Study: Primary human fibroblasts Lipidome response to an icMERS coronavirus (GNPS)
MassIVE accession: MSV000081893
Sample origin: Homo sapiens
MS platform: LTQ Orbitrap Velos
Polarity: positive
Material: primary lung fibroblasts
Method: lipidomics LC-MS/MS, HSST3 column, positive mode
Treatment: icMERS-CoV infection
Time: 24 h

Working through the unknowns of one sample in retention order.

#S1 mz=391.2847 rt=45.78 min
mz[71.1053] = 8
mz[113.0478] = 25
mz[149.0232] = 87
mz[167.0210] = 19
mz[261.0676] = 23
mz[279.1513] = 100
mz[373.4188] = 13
The ion is C24H39O4+. A better scan would help confirm this. Much of the strong signal is not assigned to this ion.

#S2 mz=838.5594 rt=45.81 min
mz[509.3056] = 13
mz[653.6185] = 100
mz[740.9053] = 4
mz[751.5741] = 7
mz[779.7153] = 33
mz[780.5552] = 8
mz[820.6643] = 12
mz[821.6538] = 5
The ion is C46H81NO10P+. Class: Glycerophospholipids. A better scan would help confirm this.
Peak formulas, by exact mass: 653.6185 = C45H81O2+

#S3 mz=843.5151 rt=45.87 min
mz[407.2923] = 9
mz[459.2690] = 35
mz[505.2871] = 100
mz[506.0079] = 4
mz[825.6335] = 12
Tentative composition C46H77NaO10P+.

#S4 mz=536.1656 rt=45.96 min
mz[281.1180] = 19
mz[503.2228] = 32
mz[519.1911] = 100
Likely siloxane background ion. A better scan would help confirm this.

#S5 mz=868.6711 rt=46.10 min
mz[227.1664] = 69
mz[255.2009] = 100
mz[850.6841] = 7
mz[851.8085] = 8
The ion is C46H94NO13+. A better scan would help confirm this. Much of the strong signal is not assigned to this ion.

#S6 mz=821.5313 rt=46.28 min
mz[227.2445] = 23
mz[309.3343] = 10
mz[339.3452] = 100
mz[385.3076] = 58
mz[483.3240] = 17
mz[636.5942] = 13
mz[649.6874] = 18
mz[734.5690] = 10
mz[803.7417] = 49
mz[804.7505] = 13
The ion is C46H78O10P+. A better scan would help confirm this. Much of the strong signal is not assigned to this ion.

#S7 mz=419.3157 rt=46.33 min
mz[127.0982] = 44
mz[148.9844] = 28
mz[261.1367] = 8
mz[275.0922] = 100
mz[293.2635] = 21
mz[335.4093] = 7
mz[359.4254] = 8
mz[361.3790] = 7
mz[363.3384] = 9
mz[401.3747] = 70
The ion is C26H43O4+. A better scan would help confirm this.

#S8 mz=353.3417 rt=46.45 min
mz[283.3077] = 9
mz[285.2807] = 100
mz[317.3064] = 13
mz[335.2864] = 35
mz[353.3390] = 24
C23H45O2+; most likely C23H44O2 as [M+H]+. No structure assigned. A better scan would help confirm this.
Peak formulas, by exact mass: 353.3390 = C23H45O2+ (precursor); 285.2807 = C18H37O2+

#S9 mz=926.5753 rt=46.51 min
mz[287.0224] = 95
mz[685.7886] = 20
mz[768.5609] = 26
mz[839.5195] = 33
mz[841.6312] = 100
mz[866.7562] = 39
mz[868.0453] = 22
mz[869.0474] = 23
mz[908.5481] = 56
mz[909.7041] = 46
Tentative composition C49H85NO13P+. This ion alone may not settle the call.

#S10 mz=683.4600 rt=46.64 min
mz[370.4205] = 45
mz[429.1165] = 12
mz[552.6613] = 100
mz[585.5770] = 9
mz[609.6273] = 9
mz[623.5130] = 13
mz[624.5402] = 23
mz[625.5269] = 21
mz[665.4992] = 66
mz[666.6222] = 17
Tentative composition C40H63N2O7+. This ion alone may not settle the call. Much of the strong signal is not assigned to this ion.

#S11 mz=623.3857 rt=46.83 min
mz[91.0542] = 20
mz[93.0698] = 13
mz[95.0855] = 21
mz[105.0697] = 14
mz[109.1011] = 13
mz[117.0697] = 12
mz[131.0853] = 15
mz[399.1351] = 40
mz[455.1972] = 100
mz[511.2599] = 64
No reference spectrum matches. Ranked ion formulas (unconfirmed): C45H51O2+ (score 0.09, explains 97%).

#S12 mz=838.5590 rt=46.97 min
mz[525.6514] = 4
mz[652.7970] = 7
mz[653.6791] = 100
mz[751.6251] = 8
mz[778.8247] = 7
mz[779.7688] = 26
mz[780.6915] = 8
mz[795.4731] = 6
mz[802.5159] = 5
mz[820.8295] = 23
The ion is C46H81NO10P+. A better scan would help confirm this. Much of the strong signal is not assigned to this ion.

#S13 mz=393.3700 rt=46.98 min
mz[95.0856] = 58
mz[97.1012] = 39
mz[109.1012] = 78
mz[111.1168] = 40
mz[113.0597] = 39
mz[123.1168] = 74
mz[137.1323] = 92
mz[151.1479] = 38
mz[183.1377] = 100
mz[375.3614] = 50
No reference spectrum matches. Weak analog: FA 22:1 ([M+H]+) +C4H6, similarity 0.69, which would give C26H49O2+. Ranked ion formulas (unconfirmed): C26H49O2+ (score 0.87, explains 100%). If C26H49O2+: assigned ions: 375.3614 C26H47O+, 183.1377 C11H19O2+, 151.1479 C11H19+, 137.1323 C10H17+, 123.1168 C9H15+, 113.0597 C6H9O2+, 111.1168 C8H15+, 109.1012 C8H13+, 97.1012 C7H13+, 95.0856 C7H11+. Neutral losses: H2O to 375.3614.

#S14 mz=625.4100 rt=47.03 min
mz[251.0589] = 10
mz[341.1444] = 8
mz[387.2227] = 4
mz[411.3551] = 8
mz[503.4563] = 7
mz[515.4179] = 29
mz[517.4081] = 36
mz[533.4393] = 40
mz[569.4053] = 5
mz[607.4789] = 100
Tentative composition C38H57O7+. This ion alone may not settle the call. Much of the strong signal is not assigned to this ion.

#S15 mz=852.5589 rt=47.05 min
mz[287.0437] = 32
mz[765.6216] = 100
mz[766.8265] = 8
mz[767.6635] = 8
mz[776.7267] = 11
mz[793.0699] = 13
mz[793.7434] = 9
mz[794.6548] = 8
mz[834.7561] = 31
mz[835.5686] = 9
Tentative composition C43H83NO13P+. This ion alone may not settle the call. Much of the strong signal is not assigned to this ion.
